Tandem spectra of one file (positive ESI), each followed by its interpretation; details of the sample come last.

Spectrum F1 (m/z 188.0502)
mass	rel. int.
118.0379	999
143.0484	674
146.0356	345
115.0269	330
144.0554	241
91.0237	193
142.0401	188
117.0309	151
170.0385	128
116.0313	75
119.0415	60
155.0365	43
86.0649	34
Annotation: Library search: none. No confident formula. Precursor loses H2O to 170.0385. Observed at 30 s.

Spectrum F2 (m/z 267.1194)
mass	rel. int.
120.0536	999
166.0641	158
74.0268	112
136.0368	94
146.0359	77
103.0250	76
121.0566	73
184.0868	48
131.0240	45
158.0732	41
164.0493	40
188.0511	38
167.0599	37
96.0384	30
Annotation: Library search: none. Tentative formulas, best first: C9H19N2O7+ (38% of fragment height). Observed at 56 s.

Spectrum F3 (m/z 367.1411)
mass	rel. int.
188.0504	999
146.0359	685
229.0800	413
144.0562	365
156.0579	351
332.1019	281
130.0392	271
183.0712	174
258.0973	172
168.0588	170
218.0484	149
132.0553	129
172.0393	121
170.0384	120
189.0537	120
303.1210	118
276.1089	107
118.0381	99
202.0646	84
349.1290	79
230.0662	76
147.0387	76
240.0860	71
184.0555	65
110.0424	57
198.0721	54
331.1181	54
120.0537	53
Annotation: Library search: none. No confident formula. Precursor loses H2O + NH3 to 332.1019. Small ions: 132.0553 C7H6N3+, 130.0392 C7H4N3+. Observed at 54 s.

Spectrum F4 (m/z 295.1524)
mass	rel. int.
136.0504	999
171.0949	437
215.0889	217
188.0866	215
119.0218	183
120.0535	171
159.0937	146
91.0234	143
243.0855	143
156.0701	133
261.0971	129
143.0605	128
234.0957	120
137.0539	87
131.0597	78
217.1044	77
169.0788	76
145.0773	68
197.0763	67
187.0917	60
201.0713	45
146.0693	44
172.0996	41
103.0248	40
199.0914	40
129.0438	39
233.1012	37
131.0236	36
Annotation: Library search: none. No confident formula. Small ions: 143.0605 C9H7N2+, 131.0597 C8H7N2+. Observed at 116 s.

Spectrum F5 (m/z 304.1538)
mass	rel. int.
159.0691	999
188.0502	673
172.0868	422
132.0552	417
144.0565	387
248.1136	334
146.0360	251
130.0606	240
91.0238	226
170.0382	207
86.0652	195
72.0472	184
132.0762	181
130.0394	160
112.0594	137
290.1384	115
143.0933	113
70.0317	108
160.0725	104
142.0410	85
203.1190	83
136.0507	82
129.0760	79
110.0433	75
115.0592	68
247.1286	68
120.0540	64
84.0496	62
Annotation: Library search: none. No confident formula. Small ions: 172.0868 C10H10N3+, 132.0552 C7H6N3+, 130.0394 C7H4N3+. Observed at 141 s.

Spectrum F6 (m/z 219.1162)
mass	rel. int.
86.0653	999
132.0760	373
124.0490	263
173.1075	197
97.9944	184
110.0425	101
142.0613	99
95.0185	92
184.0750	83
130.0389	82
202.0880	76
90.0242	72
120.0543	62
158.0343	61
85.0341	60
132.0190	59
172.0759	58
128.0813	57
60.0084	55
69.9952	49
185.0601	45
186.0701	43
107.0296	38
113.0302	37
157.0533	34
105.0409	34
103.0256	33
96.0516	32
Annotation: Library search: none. No confident formula. Observed at 34 s.

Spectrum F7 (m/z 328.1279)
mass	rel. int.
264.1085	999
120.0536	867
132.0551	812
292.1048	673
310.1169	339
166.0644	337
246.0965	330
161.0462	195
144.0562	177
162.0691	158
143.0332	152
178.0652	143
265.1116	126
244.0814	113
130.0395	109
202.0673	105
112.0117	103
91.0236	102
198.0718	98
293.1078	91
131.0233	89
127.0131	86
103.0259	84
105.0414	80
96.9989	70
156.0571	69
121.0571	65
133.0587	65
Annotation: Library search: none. Tentative formulas, best first: C15H19N3NaO4+ (76% of fragment height). Precursor loses H2O to 310.1169, 2 H2O to 292.1048. Small ions: 132.0551 C7H6N3+, 130.0395 C7H4N3+. Observed at 30 s.

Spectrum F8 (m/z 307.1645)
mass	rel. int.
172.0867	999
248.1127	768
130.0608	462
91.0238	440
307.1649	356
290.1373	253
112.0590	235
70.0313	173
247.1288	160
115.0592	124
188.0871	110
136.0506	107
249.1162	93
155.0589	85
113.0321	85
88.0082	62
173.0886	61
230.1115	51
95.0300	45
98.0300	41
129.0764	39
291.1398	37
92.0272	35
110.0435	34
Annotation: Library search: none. No confident formula. Precursor loses NH3 to 290.1373. Small ions: 172.0867 C10H10N3+. Observed at 146 s.

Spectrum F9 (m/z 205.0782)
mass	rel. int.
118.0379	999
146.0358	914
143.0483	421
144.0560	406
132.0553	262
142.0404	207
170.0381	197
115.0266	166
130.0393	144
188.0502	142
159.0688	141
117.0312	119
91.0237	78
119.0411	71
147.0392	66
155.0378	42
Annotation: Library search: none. No confident formula. Precursor loses NH3 to 188.0502. Observed at 46 s.

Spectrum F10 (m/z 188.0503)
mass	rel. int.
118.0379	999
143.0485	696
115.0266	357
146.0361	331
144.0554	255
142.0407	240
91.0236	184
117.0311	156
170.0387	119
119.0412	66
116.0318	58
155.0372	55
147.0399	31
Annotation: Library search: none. No confident formula. Precursor loses H2O to 170.0387. Observed at 52 s.

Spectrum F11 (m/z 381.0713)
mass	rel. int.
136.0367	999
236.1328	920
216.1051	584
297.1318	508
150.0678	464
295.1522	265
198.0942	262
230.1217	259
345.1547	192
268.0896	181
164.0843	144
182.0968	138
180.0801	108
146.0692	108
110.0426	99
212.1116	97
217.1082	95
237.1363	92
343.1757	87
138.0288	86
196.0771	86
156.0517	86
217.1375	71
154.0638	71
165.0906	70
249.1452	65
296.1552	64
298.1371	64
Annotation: Reads as inorganic or metal-containing ion. A better scan would help confirm this. Observed at 21 s.

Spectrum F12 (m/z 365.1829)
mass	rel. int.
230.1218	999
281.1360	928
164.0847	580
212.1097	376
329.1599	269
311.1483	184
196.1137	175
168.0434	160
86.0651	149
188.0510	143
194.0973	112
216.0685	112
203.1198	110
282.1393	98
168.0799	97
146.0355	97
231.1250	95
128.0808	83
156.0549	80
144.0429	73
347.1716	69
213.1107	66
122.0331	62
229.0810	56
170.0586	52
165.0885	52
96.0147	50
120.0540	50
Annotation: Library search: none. No confident formula. Precursor loses 2 H2O to 329.1599. Small ions: 156.0549 C9H6N3+. Observed at 27 s.

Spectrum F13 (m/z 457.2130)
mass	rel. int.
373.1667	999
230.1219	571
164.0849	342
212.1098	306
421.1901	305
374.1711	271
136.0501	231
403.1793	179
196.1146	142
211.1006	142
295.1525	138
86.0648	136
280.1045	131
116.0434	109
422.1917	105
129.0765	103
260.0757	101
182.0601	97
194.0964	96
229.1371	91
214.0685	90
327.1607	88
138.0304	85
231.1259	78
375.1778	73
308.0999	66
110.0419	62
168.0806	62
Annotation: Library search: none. Tentative formulas, best first: C20H33N4O6S+ (89% of fragment height). Precursor loses 2 H2O to 421.1901, 3 H2O to 403.1793. Observed at 73 s.

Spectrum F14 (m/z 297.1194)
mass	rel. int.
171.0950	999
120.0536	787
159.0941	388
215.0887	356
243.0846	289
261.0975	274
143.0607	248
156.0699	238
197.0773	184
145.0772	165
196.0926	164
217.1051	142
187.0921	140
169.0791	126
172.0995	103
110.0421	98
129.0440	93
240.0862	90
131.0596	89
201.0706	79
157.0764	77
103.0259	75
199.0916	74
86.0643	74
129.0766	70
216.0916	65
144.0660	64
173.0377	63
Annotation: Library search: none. No confident formula. Precursor loses 2 H2O to 261.0975. Small ions: 157.0764 C10H9N2+, 143.0607 C9H7N2+, 131.0596 C8H7N2+, 129.0440 C8H5N2+. Observed at 126 s.

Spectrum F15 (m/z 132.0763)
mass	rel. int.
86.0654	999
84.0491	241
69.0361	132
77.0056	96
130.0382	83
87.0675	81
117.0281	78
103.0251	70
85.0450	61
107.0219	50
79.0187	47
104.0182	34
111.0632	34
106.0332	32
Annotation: Tentative composition C4H10N3O2+. A better scan would help confirm this. Much of the strong signal is not assigned to this ion. Observed at 23 s.

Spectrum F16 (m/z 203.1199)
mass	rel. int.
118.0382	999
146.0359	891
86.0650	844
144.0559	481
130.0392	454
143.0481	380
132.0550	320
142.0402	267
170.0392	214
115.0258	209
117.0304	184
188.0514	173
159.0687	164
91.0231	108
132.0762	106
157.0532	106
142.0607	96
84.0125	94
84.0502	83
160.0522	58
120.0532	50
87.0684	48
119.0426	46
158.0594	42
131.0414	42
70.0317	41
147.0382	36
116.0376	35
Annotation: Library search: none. No confident formula. Observed at 27 s.

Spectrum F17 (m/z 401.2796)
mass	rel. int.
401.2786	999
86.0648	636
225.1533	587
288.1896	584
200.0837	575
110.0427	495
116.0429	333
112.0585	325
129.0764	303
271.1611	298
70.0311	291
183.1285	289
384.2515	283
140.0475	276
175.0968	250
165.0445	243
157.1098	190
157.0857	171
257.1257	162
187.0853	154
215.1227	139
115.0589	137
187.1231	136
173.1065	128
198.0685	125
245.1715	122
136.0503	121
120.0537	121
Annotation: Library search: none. No confident formula. Precursor loses NH3 to 384.2515. Small ions: 173.1065 C11H13N2+. Observed at 127 s.

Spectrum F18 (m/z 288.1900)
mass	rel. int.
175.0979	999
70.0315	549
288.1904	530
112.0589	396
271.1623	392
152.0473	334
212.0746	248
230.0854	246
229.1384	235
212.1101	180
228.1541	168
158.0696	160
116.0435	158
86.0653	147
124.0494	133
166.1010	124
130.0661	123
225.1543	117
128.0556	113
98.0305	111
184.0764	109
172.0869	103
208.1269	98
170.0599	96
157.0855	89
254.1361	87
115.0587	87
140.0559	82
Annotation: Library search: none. No confident formula. Precursor loses NH3 to 271.1623. Observed at 24 s.

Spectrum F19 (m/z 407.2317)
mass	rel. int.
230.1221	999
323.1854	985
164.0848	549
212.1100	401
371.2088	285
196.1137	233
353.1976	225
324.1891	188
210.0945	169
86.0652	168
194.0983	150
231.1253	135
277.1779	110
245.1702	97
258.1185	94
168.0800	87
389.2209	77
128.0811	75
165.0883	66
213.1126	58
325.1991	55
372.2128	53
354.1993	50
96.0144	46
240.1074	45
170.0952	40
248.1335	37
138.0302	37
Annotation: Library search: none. No confident formula. Precursor loses 2 H2O to 371.2088, 3 H2O to 353.1976. Small ions: 128.0811 C5H10N3O+. Observed at 135 s.

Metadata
Organism or sample type: Amanita phalloides
Acquired on: impact HD
Sample metadata: extract: methanol; material: mushroom fruiting body tissue; setting: wild collected, mushroom festival, rural
Study: Mount Pisgah Mushrooms 2019 Samples
